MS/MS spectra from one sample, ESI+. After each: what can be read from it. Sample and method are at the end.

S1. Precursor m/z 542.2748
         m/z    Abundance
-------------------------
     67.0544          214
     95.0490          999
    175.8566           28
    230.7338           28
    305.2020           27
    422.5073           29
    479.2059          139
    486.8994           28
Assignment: Small ions: 95.0490 C6H7O+, 67.0544 C5H7+. Formula candidates: C30H40NO8+ 0.28. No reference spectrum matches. Retention 5.7 min.

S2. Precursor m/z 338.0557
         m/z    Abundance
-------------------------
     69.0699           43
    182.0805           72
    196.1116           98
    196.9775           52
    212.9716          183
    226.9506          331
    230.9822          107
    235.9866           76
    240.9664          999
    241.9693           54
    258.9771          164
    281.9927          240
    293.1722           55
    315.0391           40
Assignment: Likely inorganic or metal-containing ion. Confidence 0.80. Retention 5.7 min.

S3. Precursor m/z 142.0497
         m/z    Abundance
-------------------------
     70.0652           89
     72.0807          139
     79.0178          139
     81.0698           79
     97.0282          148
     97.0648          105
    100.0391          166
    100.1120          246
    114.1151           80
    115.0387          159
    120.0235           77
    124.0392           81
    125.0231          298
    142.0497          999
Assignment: Composition C6H8NO3+; not identified further. A better scan would help confirm this. Confidence 0.90. Retention 5.7 min.
Peaks:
142.0497 C6H8NO3+ precursor
125.0231 C6H5O3+ (NH3 lost)
124.0392 C6H6NO2+ (H2O lost)
115.0387 C5H7O3+ (HCN lost)
100.0391 C4H6NO2+ (C2H2O lost)
97.0282 C5H5O2+ (CH3NO lost)
79.0178 C5H3O+ (CH5NO2 lost)
70.0652 C4H8N+ (C2O3 lost)

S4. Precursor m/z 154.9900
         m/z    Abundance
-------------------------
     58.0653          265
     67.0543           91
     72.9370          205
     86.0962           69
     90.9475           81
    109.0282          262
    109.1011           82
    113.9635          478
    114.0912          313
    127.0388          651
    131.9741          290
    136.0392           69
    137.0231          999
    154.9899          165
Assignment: Probably not a sample metabolite as such: iron adduct ion, FeC4H7N2O+. A better scan would help confirm this. Confidence 0.91. Retention 5.7 min.

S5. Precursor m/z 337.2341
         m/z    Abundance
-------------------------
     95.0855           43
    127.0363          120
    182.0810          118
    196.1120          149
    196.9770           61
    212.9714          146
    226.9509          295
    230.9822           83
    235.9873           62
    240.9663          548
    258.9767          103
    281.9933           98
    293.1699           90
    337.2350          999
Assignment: Tentative composition C18H34NaO4+. Retention 5.8 min.

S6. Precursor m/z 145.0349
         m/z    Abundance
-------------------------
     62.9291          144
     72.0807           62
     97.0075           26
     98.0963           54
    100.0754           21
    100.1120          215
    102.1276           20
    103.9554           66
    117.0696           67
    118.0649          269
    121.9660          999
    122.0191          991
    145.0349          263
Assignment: Formula: undetermined. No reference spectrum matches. Retention 5.8 min.

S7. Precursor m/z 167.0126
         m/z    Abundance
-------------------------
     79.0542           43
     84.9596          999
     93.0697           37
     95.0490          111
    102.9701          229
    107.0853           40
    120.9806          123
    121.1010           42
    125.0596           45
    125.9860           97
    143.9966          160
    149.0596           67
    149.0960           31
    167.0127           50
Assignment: Likely inorganic or metal-containing ion. Confidence 0.80. Retention 5.8 min.

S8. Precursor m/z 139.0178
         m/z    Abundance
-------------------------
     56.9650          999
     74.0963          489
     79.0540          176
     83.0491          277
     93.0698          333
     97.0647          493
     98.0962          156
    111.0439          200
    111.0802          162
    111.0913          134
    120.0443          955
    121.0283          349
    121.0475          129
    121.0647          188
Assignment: Probably not a sample metabolite as such: calcium adduct ion, CaC4H7N2O+. A better scan would help confirm this. Confidence 0.77. Retention 5.8 min.

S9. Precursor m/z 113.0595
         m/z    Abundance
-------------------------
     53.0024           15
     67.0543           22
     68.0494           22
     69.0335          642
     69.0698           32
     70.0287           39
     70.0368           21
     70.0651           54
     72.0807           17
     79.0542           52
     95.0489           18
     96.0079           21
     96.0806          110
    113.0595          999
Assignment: [M+H-H2O]+ of C6H10O3; best candidate, uncertain: (Hydroxyethyl)methacrylate, C=C(C)C(=O)OCCO. Confidence 0.67. Retention 5.8 min.
Peaks:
113.0595 C6H9O2+ precursor
69.0698 C5H9+ (CO2 lost)
69.0335 C4H5O+ (C2H4O lost)
Ranked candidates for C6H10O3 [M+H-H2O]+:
(Hydroxyethyl)methacrylate, C=C(C)C(=O)OCCO (0.67)
not listed (0.33)

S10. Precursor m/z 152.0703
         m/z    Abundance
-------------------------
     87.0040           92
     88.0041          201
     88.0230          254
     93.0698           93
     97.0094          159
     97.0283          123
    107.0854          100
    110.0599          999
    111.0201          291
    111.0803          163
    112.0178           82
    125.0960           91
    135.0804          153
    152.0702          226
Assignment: Likely formula C8H9NO2 ([M+H]+, ion C8H10NO2+). Retention 5.8 min.

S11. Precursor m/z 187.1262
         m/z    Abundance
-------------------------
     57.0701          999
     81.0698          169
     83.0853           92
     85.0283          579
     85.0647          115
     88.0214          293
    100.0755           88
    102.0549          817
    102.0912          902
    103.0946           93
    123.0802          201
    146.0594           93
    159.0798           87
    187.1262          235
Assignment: Tentative composition C9H19N2S+. This spectrum alone may not be enough to confirm it. Some main peaks are unassigned, so the spectrum may be mixed. Retention 5.9 min.

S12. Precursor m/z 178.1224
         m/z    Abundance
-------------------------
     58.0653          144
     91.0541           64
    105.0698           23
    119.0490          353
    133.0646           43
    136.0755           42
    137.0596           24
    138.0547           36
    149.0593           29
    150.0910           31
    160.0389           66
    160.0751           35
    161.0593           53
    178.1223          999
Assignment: Likely formula C11H15NO ([M+H]+, ion C11H16NO+). Confidence 0.87. Retention 5.9 min.
Peaks:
178.1223 C11H16NO+ precursor
150.0910 C9H12NO+ (C2H4 lost)
136.0755 C8H10NO+ (C3H6 lost)
133.0646 C9H9O+ (C2H7N lost)
119.0490 C8H7O+ (C3H9N lost)
105.0698 C8H9+ (C3H7NO lost)
91.0541 C7H7+ (C4H9NO lost)
58.0653 C3H8N+ (C8H8O lost)

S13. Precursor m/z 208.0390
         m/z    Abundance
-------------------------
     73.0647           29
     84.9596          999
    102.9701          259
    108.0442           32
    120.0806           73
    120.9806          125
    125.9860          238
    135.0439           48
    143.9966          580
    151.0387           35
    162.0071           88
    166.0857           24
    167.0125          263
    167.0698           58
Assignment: Likely inorganic or metal-containing ion. A better scan would help confirm this. Confidence 0.78. Retention 5.9 min.

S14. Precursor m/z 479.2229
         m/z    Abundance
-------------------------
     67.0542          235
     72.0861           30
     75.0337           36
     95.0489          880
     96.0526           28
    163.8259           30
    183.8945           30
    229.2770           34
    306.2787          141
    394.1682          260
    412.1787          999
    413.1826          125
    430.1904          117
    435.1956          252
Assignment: Small ions: 95.0489 C6H7O+, 67.0542 C5H7+. Formula: undetermined. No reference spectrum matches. Retention 5.9 min.

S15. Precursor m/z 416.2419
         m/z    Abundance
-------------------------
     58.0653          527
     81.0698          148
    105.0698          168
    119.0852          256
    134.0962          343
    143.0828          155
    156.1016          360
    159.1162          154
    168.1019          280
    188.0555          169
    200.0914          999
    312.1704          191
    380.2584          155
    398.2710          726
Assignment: Likely formula C24H33NO5 ([M+H]+, ion C24H34NO5+). A better scan would help confirm this. Confidence 0.83. Retention 5.9 min.
Peaks:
312.1704 C20H24O3+•
200.0914 C9H14NO4+
188.0555 C7H10NO5+
168.1019 C9H14NO2+
159.1162 C12H15+
156.1016 C8H14NO2+
134.0962 C9H12N+
119.0852 C9H11+
105.0698 C8H9+
81.0698 C6H9+
58.0653 C3H8N+

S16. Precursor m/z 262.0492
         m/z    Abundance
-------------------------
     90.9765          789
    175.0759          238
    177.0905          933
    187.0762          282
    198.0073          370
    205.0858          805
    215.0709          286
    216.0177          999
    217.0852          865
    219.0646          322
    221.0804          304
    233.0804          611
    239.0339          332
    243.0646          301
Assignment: Probably not a sample metabolite as such: calcium adduct ion, CaC7H15N4O2Cl+. Confidence 0.64. Retention 5.9 min.

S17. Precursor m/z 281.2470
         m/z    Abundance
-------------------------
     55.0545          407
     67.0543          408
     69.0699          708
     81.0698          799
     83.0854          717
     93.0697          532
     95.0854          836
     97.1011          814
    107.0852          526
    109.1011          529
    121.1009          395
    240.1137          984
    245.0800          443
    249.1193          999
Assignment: Composition C18H33O2+; not identified further. Confidence 1.00. Retention 5.9 min.
Peaks:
121.1009 C9H13+ (C9H20O2 lost)
109.1011 C8H13+ (C10H20O2 lost)
107.0852 C8H11+ (C10H22O2 lost)
97.1011 C7H13+ (C11H20O2 lost)
95.0854 C7H11+ (C11H22O2 lost)
93.0697 C7H9+ (C11H24O2 lost)
83.0854 C6H11+ (C12H22O2 lost)
81.0698 C6H9+
69.0699 C5H9+
67.0543 C5H7+
55.0545 C4H7+

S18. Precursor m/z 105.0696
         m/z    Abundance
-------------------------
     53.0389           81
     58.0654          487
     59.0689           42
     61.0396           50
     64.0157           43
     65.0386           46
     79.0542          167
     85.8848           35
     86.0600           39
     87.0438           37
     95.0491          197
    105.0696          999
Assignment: Composition C8H9+; not identified further. Retention 5.9 min.

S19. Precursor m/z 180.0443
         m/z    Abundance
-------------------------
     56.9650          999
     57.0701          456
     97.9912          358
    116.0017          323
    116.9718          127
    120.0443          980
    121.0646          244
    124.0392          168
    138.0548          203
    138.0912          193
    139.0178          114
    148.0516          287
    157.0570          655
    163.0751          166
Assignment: Probably not a sample metabolite as such: calcium adduct ion, CaC6H10N3O+. A better scan would help confirm this. Confidence 0.92. Retention 5.9 min.

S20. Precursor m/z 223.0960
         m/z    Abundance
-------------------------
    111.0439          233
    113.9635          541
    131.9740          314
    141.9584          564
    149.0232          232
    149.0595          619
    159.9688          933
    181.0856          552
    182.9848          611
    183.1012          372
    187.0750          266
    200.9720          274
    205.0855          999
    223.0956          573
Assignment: Likely formula C12H14O4 ([M+H]+, ion C12H15O4+). Retention 6.0 min.

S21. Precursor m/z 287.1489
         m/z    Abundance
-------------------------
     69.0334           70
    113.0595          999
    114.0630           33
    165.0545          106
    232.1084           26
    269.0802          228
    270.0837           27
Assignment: [M+H]+ of C14H22O6; best candidate, uncertain: C=C(C)C(=O)OCCOCCOCCOC(=O)C(=C)C. Confidence 0.68. Retention 6.0 min.
Peaks:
113.0595 C6H9O2+ (C8H14O4 lost)
69.0334 C4H5O+
Ranked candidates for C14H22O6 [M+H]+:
C=C(C)C(=O)OCCOCCOCCOC(=O)C(=C)C (0.68)
not listed (0.32)

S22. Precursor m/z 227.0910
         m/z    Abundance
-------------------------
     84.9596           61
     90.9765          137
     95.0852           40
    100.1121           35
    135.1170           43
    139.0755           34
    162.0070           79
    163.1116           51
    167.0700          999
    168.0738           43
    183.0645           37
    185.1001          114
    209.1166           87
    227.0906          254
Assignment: Likely formula C11H14O5 ([M+H]+, ion C11H15O5+). A better scan would help confirm this. Confidence 0.87. Retention 6.0 min.
Peaks:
227.0906 C11H15O5+ precursor
167.0700 C9H11O3+ (C2H4O2 lost)

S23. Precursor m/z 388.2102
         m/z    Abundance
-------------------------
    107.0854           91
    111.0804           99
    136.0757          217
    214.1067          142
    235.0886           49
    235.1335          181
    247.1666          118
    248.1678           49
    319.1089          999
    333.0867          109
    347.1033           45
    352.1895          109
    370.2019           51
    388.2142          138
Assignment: Tentative composition C22H30NO5+. Some main peaks are unassigned, so the spectrum may be mixed. Retention 6.0 min.

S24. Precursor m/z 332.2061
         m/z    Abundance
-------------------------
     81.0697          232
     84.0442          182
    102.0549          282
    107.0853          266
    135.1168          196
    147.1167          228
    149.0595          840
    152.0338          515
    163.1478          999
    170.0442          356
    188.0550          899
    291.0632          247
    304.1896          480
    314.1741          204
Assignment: Tentative composition C16H30NO6+. This spectrum alone may not be enough to confirm it. Confidence 0.63. Retention 6.0 min.
Peaks:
188.0550 C7H10NO5+ (C9H20O lost)
170.0442 C7H8NO4+ (C9H22O2 lost)
163.1478 C12H19+ (C4H11NO6 lost)
152.0338 C7H6NO3+ (C9H24O3 lost)
149.0595 C9H9O2+ (C7H21NO4 lost)
147.1167 C11H15+ (C5H15NO6 lost)
135.1168 C10H15+ (C6H15NO6 lost)
107.0853 C8H11+
81.0697 C6H9+

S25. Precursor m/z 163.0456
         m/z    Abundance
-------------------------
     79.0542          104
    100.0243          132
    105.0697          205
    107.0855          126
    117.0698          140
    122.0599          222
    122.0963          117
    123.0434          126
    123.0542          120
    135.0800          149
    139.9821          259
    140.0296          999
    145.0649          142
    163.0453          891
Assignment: Small ions: 117.0698 C9H9+. Formula: undetermined. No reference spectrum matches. Retention 6.0 min.

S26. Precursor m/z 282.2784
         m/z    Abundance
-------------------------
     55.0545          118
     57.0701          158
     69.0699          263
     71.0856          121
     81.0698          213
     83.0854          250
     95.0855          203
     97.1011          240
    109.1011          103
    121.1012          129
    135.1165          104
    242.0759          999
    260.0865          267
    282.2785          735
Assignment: Composition C18H36NO+; not identified further. Confidence 0.99. Retention 6.0 min.
Peaks:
282.2785 C18H36NO+ precursor
135.1165 C10H15+ (C8H21NO lost)
121.1012 C9H13+ (C9H23NO lost)
109.1011 C8H13+ (C10H23NO lost)
97.1011 C7H13+ (C11H23NO lost)
95.0855 C7H11+ (C11H25NO lost)
83.0854 C6H11+ (C12H25NO lost)
81.0698 C6H9+
71.0856 C5H11+
69.0699 C5H9+
57.0701 C4H9+
55.0545 C4H7+

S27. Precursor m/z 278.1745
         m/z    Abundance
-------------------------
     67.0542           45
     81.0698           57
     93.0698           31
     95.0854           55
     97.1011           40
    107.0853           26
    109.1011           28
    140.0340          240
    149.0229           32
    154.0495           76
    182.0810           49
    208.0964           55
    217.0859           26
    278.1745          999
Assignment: Likely formula C16H23NO3 ([M+H]+, ion C16H24NO3+). Confidence 0.87. Retention 6.1 min.
Peaks:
278.1745 C16H24NO3+ precursor
208.0964 C11H14NO3+ (C5H10 lost)
182.0810 C9H12NO3+ (C7H12 lost)
154.0495 C7H8NO3+ (C9H16 lost)
149.0229 C8H5O3+ (C8H19N lost)
140.0340 C6H6NO3+ (C10H18 lost)
109.1011 C8H13+ (C8H11NO3 lost)
107.0853 C8H11+ (C8H13NO3 lost)
97.1011 C7H13+ (C9H11NO3 lost)
95.0854 C7H11+ (C9H13NO3 lost)
93.0698 C7H9+ (C9H15NO3 lost)
81.0698 C6H9+ (C10H15NO3 lost)
67.0542 C5H7+
Ranked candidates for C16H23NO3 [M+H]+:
Cordypyridone B, C=CC1(C)CC(C)CC(C)C1c1c(O)ccn(O)c1=O (0.33)
CC1CC(C)C2c3c(ccn(O)c3=O)OC(C)C2(C)C1 (0.16)
C=CCC1CC(C)CC(C)C1c1c(O)ccn(O)c1=O (0.12)
Hypocrellutin A, CC1CC(C)C2c3c(ccn(O)c3=O)OC(C)(C1)C2C (0.10)
not listed (0.29)

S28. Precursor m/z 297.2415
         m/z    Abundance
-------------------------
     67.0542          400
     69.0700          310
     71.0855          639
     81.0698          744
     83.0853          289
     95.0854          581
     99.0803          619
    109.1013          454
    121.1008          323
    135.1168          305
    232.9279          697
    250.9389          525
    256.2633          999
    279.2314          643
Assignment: Composition C18H33O3+; not identified further. Confidence 1.00. Retention 6.1 min.
Peaks:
279.2314 C18H31O2+ (H2O lost)
135.1168 C10H15+ (C8H18O3 lost)
121.1008 C9H13+ (C9H20O3 lost)
109.1013 C8H13+ (C10H20O3 lost)
99.0803 C6H11O+ (C12H22O2 lost)
95.0854 C7H11+
83.0853 C6H11+
81.0698 C6H9+
71.0855 C5H11+
69.0700 C5H9+
67.0542 C5H7+

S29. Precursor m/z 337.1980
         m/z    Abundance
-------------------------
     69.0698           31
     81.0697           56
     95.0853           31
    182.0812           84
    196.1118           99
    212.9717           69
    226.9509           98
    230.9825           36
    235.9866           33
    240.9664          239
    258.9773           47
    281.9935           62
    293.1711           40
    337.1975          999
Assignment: Tentative composition C15H25N6O3+. A better scan would help confirm this. Retention 6.1 min.

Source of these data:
Instrument: Q Exactive
Run type: blank
Method: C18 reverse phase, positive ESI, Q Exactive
Study: Chemical and Genetic Fungal Diversity
